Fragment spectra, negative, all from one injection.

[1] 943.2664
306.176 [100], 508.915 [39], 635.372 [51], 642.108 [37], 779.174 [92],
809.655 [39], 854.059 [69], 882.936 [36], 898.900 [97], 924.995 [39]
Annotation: The ion is C48H47O20-. This ion alone may not settle the call. Some main peaks are unassigned, so the spectrum may be mixed. Elutes at 57.9 min. Collision energy 35.

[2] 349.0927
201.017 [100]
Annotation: Tentative composition C17H17O8-. This scan alone may not settle the call. Elutes at 57.9 min. Collision energy 35.

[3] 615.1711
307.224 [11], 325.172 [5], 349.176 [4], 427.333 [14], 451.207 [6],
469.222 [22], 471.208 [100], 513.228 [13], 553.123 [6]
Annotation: The ion is C30H31O14-. This scan alone may not settle the call. Some main peaks are unassigned, so the spectrum may be mixed. Elutes at 58.5 min. Collision energy 35.

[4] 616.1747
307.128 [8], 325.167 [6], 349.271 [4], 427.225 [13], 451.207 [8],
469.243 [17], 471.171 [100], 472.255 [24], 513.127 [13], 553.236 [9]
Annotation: The ion is C30H31O14-. The selected precursor is its M+1 isotope peak. Elutes at 58.5 min. Collision energy 35.

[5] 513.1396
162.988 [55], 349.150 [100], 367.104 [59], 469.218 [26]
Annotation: The ion is C26H25O11-. This scan alone may not settle the call. Some main peaks are unassigned, so the spectrum may be mixed. Elutes at 59.1 min. Collision energy 35.

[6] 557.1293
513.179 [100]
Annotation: Tentative composition C27H25O13-. This scan alone may not settle the call. Some main peaks are unassigned, so the spectrum may be mixed. Elutes at 59.3 min. Collision energy 35.

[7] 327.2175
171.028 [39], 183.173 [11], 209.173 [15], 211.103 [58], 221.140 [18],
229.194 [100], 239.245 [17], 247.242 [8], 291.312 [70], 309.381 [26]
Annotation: The ion is C18H31O5-. This scan alone may not settle the call. Some main peaks are unassigned, so the spectrum may be mixed. Elutes at 59.3 min. Collision energy 35.

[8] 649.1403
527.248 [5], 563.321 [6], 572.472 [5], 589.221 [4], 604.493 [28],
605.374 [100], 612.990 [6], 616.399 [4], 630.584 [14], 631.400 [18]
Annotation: Tentative composition C29H29O17-. This scan alone may not settle the call. Some main peaks are unassigned, so the spectrum may be mixed. Elutes at 59.3 min. Collision energy 35.

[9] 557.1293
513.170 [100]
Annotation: Tentative composition C27H25O13-. This scan alone may not settle the call. Some main peaks are unassigned, so the spectrum may be mixed. Elutes at 59.4 min. Collision energy 35.

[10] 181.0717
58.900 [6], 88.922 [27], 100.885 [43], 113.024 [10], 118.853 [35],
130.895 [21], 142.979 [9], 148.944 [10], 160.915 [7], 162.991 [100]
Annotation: Tentative composition C6H13O6-. Some main peaks are unassigned, so the spectrum may be mixed. Elutes at 59.6 min. Collision energy 35.

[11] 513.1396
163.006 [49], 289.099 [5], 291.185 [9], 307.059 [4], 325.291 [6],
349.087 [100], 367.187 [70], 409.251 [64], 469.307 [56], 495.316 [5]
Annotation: The ion is C26H25O11-. This scan alone may not settle the call. Some main peaks are unassigned, so the spectrum may be mixed. Elutes at 59.7 min. Collision energy 35.

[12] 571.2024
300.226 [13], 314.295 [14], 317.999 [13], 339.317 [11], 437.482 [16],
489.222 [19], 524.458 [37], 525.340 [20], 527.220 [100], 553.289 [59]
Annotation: Tentative composition C26H35O14-. This scan alone may not settle the call. Some main peaks are unassigned, so the spectrum may be mixed. Elutes at 59.9 min. Collision energy 35.

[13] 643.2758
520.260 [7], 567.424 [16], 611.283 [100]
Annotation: Tentative composition C35H39N4O8-. This scan alone may not settle the call. Elutes at 60.1 min. Collision energy 35.

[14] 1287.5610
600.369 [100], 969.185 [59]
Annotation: Tentative composition C70H79N8O16-. This ion alone may not settle the call. Some main peaks are unassigned, so the spectrum may be mixed. Elutes at 60.2 min. Collision energy 35.

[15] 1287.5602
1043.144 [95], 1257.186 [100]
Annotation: Tentative composition C70H79N8O16-. This ion alone may not settle the call. Some main peaks are unassigned, so the spectrum may be mixed. Elutes at 60.2 min. Collision energy 35.

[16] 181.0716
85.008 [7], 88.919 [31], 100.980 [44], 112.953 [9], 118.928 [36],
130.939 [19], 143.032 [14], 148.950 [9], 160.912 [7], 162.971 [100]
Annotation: Tentative composition C6H13O6-. Some main peaks are unassigned, so the spectrum may be mixed. Elutes at 60.4 min. Collision energy 35.

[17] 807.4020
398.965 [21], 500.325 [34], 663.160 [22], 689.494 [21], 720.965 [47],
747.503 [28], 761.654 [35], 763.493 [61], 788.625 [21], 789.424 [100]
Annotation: Tentative composition C38H63O18-. Some main peaks are unassigned, so the spectrum may be mixed. Elutes at 60.5 min. Collision energy 35.

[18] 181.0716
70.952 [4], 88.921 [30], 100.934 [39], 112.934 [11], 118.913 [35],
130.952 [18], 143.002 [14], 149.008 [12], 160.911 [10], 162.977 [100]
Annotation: Tentative composition C6H13O6-. Some main peaks are unassigned, so the spectrum may be mixed. Elutes at 60.8 min. Collision energy 35.

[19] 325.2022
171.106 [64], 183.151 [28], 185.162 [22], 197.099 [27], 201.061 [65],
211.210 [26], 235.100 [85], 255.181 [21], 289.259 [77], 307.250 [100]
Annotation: Tentative composition C18H29O5-. This scan alone may not settle the call. Some main peaks are unassigned, so the spectrum may be mixed. Elutes at 61.1 min. Collision energy 35.

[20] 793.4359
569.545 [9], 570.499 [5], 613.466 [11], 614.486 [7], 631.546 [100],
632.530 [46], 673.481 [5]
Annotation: Tentative composition C42H65O14-. This ion alone may not settle the call. Some main peaks are unassigned, so the spectrum may be mixed. Elutes at 61.5 min. Collision energy 35.

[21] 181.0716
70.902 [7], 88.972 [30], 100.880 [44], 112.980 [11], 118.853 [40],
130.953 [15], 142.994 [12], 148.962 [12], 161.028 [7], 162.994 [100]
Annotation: The ion is C6H13O6-. This scan alone may not settle the call. Some main peaks are unassigned, so the spectrum may be mixed. Elutes at 61.7 min. Collision energy 35.

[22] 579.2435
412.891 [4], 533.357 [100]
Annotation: Tentative composition C29H39O12-. This scan alone may not settle the call. Some main peaks are unassigned, so the spectrum may be mixed. Elutes at 62.0 min. Collision energy 35.

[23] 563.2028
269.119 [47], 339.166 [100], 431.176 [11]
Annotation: Candidate ion formulas, none certain: C30H31N2O9- (score 0.42, explains 92%). Elutes at 62.0 min. Collision energy 35.

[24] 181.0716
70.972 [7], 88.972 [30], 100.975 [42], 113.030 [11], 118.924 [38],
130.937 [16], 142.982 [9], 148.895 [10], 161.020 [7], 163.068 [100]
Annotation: Tentative composition C6H13O6-. Some main peaks are unassigned, so the spectrum may be mixed. Elutes at 62.1 min. Collision energy 35.

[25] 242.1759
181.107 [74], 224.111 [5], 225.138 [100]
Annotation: Tentative composition C13H24NO3-. Elutes at 62.4 min. Collision energy 35.

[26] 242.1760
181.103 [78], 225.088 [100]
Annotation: Tentative composition C13H24NO3-. This scan alone may not settle the call. Some main peaks are unassigned, so the spectrum may be mixed. Elutes at 62.5 min. Collision energy 35.

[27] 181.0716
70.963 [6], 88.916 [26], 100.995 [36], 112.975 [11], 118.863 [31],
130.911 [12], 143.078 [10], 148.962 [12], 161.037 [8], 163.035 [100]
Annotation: Tentative composition C6H13O6-. Some main peaks are unassigned, so the spectrum may be mixed. Elutes at 62.7 min. Collision energy 35.

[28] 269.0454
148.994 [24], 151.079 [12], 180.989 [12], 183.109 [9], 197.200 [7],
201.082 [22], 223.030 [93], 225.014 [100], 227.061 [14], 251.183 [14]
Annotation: The ion is C15H9O5-. This scan alone may not settle the call. Some main peaks are unassigned, so the spectrum may be mixed. Elutes at 62.9 min. Collision energy 35.

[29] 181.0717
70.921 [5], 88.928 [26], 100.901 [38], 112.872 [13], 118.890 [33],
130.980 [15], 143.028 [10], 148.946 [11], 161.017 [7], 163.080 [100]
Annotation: Tentative composition C6H13O6-. Some main peaks are unassigned, so the spectrum may be mixed. Elutes at 63.3 min. Collision energy 35.

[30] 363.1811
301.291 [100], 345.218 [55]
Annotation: Tentative composition C20H27O6-. Some main peaks are unassigned, so the spectrum may be mixed. Elutes at 63.7 min. Collision energy 35.

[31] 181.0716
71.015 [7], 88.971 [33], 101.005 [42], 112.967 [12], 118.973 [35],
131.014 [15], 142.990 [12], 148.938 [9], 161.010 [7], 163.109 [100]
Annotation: Tentative composition C6H13O6-. Some main peaks are unassigned, so the spectrum may be mixed. Elutes at 63.7 min. Collision energy 35.

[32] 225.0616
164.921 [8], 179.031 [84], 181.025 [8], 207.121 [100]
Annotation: Tentative composition C7H13O8-. This ion alone may not settle the call. Some main peaks are unassigned, so the spectrum may be mixed. Elutes at 64.0 min. Collision energy 35.

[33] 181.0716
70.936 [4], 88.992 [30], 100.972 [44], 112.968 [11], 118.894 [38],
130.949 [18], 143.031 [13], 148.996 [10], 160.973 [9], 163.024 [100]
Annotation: Tentative composition C6H13O6-. Some main peaks are unassigned, so the spectrum may be mixed. Elutes at 64.1 min. Collision energy 35.

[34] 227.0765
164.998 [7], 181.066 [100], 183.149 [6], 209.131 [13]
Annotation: Tentative composition C7H15O8-. This scan alone may not settle the call. Some main peaks are unassigned, so the spectrum may be mixed. Elutes at 64.3 min. Collision energy 35.

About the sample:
Listed for the study as a whole: Petroselinum crispum, blank sample
MS platform: LTQ-FT (Thermo Fisher Scientific)
Run details: treatment: cultivation shelf grown; cultivar: Paramount; organism: Petroselinum crispum; tissue: shoot
Study: LC-MS analysis of parsley
